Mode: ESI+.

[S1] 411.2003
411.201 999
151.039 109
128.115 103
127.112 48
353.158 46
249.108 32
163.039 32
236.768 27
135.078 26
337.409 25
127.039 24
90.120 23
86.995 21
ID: Tentative composition C19H32NaO8+. This scan alone may not settle the call. tR 2.4 min.

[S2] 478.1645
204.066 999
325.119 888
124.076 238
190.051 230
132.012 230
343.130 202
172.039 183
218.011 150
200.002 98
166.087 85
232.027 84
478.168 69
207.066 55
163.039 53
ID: Fragments with one fitting formula: 166.087 C9H12NO2+, 124.076 C7H10NO+. Formula candidates: C22H28N3O7S+ 0.42. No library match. tR 2.4 min.

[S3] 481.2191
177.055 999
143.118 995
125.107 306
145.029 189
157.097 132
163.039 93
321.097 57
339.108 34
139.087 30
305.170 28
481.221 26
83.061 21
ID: Fragments with one fitting formula: 157.097 C7H13N2O2+, 143.118 C7H15N2O+, 125.107 C7H13N2+. Formula candidates: C23H33N2O9+ 0.63. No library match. tR 2.4 min.

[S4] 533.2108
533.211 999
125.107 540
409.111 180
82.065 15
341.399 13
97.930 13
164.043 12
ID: C24H34N2NaO10+; most likely C24H34N2O10 as [M+Na]+. No structure assigned. Another ion of the same compound would help confirm this. tR 2.4 min.

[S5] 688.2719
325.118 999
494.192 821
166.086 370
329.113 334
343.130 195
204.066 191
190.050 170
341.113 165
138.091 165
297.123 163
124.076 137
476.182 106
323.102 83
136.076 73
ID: Fragments: 494.192 C26H28N3O7+, 329.113 C17H17N2O5+, 325.118 C18H17N2O4+, 166.086 C9H12NO2+. C33H42N3O13+; most likely C33H41N3O13 as [M+H]+. No structure assigned. tR 2.5 min.

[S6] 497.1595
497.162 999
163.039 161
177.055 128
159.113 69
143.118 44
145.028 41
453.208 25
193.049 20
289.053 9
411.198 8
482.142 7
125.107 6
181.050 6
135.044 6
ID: Fragments with one fitting formula: 159.113 C7H15N2O2+, 143.118 C7H15N2O+. Formula candidates: C22H29N2O9S+ 0.33. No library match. tR 2.5 min.

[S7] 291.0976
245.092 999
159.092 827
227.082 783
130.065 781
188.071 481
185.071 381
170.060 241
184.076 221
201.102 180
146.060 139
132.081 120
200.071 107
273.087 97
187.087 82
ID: Precursor loses CH2O2 to 245.092, CH2O2 + H2O to 227.082. [M+H]+ of C14H14N2O5; best candidate, uncertain: Malonyltryptophan, O=C(O)CC(=O)NC(Cc1c[nH]c2ccccc12)C(=O)O. tR 2.5 min.
Structure candidates for C14H14N2O5 [M+H]+, most likely first: 0.68 Malonyltryptophan, O=C(O)CC(=O)NC(Cc1c[nH]c2ccccc12)C(=O)O; 0.32 other

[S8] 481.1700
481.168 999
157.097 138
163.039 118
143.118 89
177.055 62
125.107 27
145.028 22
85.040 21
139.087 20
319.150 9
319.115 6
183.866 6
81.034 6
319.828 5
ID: Tentative composition C23H29O11+. Another ion of the same compound would help confirm this. tR 2.5 min.

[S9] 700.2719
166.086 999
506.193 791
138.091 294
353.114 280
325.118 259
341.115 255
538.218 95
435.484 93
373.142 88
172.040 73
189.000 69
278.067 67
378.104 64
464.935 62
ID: Assigned ions: 538.218 C28H32N3O8+, 506.193 C27H28N3O7+, 353.114 C19H17N2O5+, 325.118 C18H17N2O4+, 166.086 C9H12NO2+, 138.091 C8H12NO+. Tentative composition C34H42N3O13+. tR 2.5 min.

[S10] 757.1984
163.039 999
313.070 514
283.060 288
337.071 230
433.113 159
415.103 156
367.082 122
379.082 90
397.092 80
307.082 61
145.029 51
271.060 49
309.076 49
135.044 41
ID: Main product ions: 313.070 C17H13O6+, 283.060 C16H11O5+, 163.039 C9H7O3+. [M+H]+ of C36H36O18; a weak lead is O=C(C=Cc1ccc(O)c(O)c1)OCC1OC(OC2C(c3c(O)cc4oc(-c5ccc(O)cc5)cc(=O)c4c3O)OC(CO)C(O)C2O)C(O)C(O)C1O or something close to it. Class: Flavonoids. tR 2.5 min.
Structure candidates for C36H36O18 [M+H]+, most likely first: 0.23 O=C(C=Cc1ccc(O)c(O)c1)OCC1OC(OC2C(c3c(O)cc4oc(-c5ccc(O)cc5)cc(=O)c4c3O)OC(CO)C(O)C2O)C(O)C(O)C1O; 0.08 Isovitexin 7-O-(6'''-caffeoyl)-glucopyranoside, O=C(C=Cc1ccc(O)c(O)c1)OCC1OC(Oc2cc3oc(-c4ccc(O)cc4)cc(=O)c3c(O)c2C2OC(CO)C(O)C(O)C2O)C(O)C(O)C1O; 0.69 other

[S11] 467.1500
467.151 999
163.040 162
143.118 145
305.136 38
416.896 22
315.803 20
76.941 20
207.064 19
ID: Fragments with one fitting formula: 143.118 C7H15N2O+. Formula candidates: C22H23N6O4S+ 0.17. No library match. tR 2.5 min.

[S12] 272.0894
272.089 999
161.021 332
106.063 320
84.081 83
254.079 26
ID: C13H15NNaO4+; most likely C13H15NO4 as [M+Na]+. No structure assigned. tR 2.6 min.
Structure candidates for C13H15NO4 [M+Na]+, most likely first: 0.17 1-(3-hydroxybenzoyl)piperidine-2-carboxylic acid, O=C(O)C1CCCCN1C(=O)c1cccc(O)c1; 0.83 other

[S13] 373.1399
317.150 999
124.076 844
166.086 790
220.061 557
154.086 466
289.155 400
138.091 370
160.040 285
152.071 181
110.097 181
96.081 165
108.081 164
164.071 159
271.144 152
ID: Reads as metal adduct ion. tR 2.6 min.

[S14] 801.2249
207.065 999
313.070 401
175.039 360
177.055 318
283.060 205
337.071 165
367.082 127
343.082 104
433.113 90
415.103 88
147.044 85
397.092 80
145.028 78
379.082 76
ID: Fragment formulas: 313.070 C17H13O6+, 207.065 C11H11O4+, 175.039 C10H7O3+. [M+H]+ of C38H40O19; a weak lead is 6'''-O-Sinapoylsaponarin, COc1cc(C=CC(=O)OCC2OC(Oc3cc4oc(-c5ccc(O)cc5)cc(=O)c4c(O)c3C3OC(CO)C(O)C(O)C3O)C(O)C(O)C2O)cc(OC)c1O or something close to it. Class: Flavonoids. tR 2.6 min.
Structure candidates for C38H40O19 [M+H]+, most likely first: 0.15 6'''-O-Sinapoylsaponarin, COc1cc(C=CC(=O)OCC2OC(Oc3cc4oc(-c5ccc(O)cc5)cc(=O)c4c(O)c3C3OC(CO)C(O)C(O)C3O)C(O)C(O)C2O)cc(OC)c1O; 0.09 2''-O-(6-sinapoylglucosyl)isovitexin, COc1cc(C=CC(=O)OCC2OC(OC3C(c4c(O)cc5oc(-c6ccc(O)cc6)cc(=O)c5c4O)OC(CO)C(O)C3O)C(O)C(O)C2O)cc(OC)c1O; 0.76 other

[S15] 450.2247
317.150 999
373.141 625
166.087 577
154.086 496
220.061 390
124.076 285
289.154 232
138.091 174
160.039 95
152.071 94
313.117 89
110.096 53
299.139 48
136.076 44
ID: Tentative composition C22H32N3O7+. tR 2.6 min.

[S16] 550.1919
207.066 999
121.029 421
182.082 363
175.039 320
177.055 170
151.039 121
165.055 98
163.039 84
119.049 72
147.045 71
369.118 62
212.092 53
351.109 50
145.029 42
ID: Peaks explained: 207.066 C11H11O4+, 121.029 C7H5O2+. C26H32NO12+; most likely C26H31NO12 as [M+H]+. No structure assigned. tR 2.6 min.

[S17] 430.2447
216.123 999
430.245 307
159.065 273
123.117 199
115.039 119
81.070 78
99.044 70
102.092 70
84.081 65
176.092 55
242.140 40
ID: Likely COC(=O)CCC(=O)OCCN1C(C)(C)CC(OC(=O)CCC(=O)OC)CC1(C)C (C21H35NO8, [M+H]+). Class: Carboxylic acids and derivatives. tR 2.6 min.
Structure candidates for C21H35NO8 [M+H]+, most likely first: 0.78 COC(=O)CCC(=O)OCCN1C(C)(C)CC(OC(=O)CCC(=O)OC)CC1(C)C; 0.22 other

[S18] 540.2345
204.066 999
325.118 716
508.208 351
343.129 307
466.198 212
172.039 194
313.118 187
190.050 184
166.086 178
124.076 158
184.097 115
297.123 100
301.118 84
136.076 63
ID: Precursor loses CH4O to 508.208. Tentative composition C28H34N3O8+. tR 2.7 min.

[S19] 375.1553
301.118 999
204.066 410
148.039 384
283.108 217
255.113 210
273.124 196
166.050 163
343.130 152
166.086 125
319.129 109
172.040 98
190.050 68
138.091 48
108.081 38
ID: Precursor loses CH4O to 343.130. C19H23N2O6+; most likely C19H22N2O6 as [M+H]+. No structure assigned. tR 2.7 min.

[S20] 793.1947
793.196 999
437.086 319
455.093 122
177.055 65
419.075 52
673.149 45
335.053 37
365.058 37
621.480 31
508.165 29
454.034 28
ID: Peaks explained: 419.075 C21H16NaO8+, 335.053 C17H12NaO6+, 177.055 C10H9O3+. [M+Na]+ of C37H38O18; a weak lead is 6'''-Feruloylsaponarin, COc1cc(C=CC(=O)OCC2OC(Oc3cc4oc(-c5ccc(O)cc5)cc(=O)c4c(O)c3C3OC(CO)C(O)C(O)C3O)C(O)C(O)C2O)ccc1O or something close to it. Class: Flavonoids. tR 2.7 min.
Structure candidates for C37H38O18 [M+Na]+, most likely first: 0.27 2''-O-(6-feruloylglucosyl)isovitexin, COc1cc(C=CC(=O)OCC2OC(OC3C(c4c(O)cc5oc(-c6ccc(O)cc6)cc(=O)c5c4O)OC(CO)C(O)C3O)C(O)C(O)C2O)ccc1O; 0.12 6'''-Feruloylsaponarin, COc1cc(C=CC(=O)OCC2OC(Oc3cc4oc(-c5ccc(O)cc5)cc(=O)c4c(O)c3C3OC(CO)C(O)C(O)C3O)C(O)C(O)C2O)ccc1O; 0.61 other

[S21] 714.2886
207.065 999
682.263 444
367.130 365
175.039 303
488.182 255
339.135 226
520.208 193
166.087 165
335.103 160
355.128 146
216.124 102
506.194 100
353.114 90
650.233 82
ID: Precursor loses CH4O to 682.263. Fragments with one fitting formula: 166.087 C9H12NO2+. Formula candidates: C35H44N3O13+ 0.09. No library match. tR 2.7 min.

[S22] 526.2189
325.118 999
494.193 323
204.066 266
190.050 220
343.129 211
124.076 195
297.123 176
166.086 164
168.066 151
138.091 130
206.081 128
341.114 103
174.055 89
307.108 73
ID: Precursor loses CH4O to 494.193. Assigned ions: 494.193 C26H28N3O7+, 325.118 C18H17N2O4+. C27H32N3O8+; most likely C27H31N3O8 as [M+H]+. No structure assigned. tR 2.7 min.

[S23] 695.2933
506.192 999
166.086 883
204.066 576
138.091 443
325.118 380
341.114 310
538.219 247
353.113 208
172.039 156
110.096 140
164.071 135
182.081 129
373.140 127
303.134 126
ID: Peaks explained: 506.192 C27H28N3O7+, 204.066 C11H10NO3+, 166.086 C9H12NO2+, 138.091 C8H12NO+. C35H43N4O11+; most likely C35H42N4O11 as [M+H]+. No structure assigned. tR 2.7 min.

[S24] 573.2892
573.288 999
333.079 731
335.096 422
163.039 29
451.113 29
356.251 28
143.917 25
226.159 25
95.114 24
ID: Tentative composition C26H46NaO12+. tR 2.7 min.

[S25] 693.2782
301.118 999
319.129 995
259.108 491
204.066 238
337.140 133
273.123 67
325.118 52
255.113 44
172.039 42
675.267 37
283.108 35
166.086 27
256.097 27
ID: C35H41N4O11+; most likely C35H40N4O11 as [M+H]+. No structure assigned. tR 2.8 min.
Structure candidates for C35H40N4O11 [M+H]+, most likely first: 0.11 COC(=O)C1C(=O)c2c([nH]c(Cc3[nH]c(C=O)c(C)c3CCO)c2C)C1c1[nH]c(C=C2NC(=O)C(C(O)CO)=C2CO)c(C)c1CCC(=O)O (in silico); 0.89 other

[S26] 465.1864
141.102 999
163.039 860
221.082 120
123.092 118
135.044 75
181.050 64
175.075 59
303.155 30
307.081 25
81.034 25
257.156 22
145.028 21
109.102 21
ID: Fragments with one fitting formula: 141.102 C7H13N2O+, 123.092 C7H11N2+. Formula candidates: C22H29N2O9+ 0.15. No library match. tR 2.8 min.

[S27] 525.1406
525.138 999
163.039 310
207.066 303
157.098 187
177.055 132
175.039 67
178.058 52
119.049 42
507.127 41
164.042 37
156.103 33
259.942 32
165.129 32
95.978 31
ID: Fragments with one fitting formula: 157.098 C7H13N2O2+, 156.103 C8H14NO2+. No formula scored well. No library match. tR 2.8 min.

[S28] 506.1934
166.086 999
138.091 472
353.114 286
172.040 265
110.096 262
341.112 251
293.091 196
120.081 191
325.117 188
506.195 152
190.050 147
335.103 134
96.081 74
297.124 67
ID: C27H28N3O7+; most likely C27H27N3O7 as [M+H]+. No structure assigned. tR 2.8 min.

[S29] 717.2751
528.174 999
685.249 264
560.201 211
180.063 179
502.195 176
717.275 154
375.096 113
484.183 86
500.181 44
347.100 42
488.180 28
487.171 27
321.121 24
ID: Precursor loses CH4O to 685.249. C35H42N4NaO11+; most likely C35H42N4O11 as [M+Na]+. No structure assigned. Class: Tetrapyrroles and derivatives. Another ion of the same compound would help confirm this. tR 2.8 min.

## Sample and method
Sample origin: Cucumis melo
Mass spectrometer: Q Exactive
Treatment: Pseudomonas 1606 and 3610 together
Material: leaf 4
Title: bacterized plants
Repository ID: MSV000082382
